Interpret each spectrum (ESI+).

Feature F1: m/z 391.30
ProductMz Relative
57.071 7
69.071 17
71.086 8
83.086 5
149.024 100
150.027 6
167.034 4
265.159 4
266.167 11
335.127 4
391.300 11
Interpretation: By mass alone: 71.086 C5H11+, 69.071 C5H9+, 57.071 C4H9+. Retention 3706 s.

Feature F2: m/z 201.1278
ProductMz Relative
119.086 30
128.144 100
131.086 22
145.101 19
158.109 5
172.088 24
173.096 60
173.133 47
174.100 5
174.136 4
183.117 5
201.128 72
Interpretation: By mass alone: 131.086 C10H11+, 128.144 C8H18N+, 119.086 C9H11+. Retention 3710 s.

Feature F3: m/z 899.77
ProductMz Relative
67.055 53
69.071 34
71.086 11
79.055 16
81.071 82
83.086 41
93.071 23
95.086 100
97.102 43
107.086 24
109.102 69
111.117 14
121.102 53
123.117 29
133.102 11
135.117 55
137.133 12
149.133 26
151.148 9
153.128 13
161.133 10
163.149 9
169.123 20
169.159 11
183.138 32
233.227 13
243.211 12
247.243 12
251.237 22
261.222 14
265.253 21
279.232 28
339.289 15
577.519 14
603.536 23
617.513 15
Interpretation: By mass alone: 109.102 C8H13+, 95.086 C7H11+, 81.071 C6H9+. Retention 3712 s.

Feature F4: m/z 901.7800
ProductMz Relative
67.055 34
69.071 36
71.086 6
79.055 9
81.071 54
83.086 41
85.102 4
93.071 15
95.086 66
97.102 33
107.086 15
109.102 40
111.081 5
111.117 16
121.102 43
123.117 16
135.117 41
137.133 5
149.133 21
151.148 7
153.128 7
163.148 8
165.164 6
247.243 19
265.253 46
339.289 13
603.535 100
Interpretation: By mass alone: 121.102 C9H13+, 95.086 C7H11+, 81.071 C6H9+. Retention 3724 s.

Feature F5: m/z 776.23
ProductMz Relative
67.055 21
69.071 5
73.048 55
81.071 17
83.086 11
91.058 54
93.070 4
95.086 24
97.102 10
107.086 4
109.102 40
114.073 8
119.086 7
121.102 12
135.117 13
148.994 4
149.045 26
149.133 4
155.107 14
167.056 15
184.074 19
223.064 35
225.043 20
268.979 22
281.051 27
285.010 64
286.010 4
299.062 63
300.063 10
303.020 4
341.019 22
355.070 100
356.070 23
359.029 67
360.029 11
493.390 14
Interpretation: By mass alone: 149.045 C5H9O5+, 109.102 C8H13+, 95.086 C7H11+. Retention 3717 s.

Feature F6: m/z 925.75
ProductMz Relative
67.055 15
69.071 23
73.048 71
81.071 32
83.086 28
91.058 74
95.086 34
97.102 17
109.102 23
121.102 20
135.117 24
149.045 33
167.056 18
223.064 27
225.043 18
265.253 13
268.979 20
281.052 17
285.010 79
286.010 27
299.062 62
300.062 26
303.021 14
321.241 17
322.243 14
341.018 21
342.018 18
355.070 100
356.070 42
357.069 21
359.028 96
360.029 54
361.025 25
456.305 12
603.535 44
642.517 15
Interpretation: By mass alone: 95.086 C7H11+, 83.086 C6H11+, 81.071 C6H9+. Retention 3711 s.

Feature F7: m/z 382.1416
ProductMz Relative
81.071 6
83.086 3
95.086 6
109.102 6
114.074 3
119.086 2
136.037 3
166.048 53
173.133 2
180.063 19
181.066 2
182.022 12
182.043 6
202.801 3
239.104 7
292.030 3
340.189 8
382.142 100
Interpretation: By mass alone: 109.102 C8H13+, 95.086 C7H11+, 81.071 C6H9+. Retention 3727 s.

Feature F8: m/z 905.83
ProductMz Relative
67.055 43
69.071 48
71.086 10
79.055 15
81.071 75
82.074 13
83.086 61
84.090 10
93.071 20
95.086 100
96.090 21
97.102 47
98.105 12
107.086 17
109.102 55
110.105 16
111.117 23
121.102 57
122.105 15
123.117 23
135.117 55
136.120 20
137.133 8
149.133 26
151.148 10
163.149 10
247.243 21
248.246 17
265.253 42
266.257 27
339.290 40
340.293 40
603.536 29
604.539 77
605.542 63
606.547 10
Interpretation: By mass alone: 95.086 C7H11+, 83.086 C6H11+, 81.071 C6H9+. Retention 3706 s.

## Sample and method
Sample origin: Aspergillus aculeatus
Acquired on: Q Exactive
Dataset: FAC-MS A terreus
